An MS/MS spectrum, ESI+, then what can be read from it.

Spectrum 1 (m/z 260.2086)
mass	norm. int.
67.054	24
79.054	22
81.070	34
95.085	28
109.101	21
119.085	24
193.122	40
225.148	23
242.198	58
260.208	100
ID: Ion formula probably C18H27O+. What was isolated is the M+1 isotope of that ion. The spectrum may be mixed. Eluted at 0.2 min. CE 32.

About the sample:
Species: Mus musculus
Acquired on: Thermo Q Exactive HF hybrid Orbitrap
Material: liver
Medium: standard chow diet
Project: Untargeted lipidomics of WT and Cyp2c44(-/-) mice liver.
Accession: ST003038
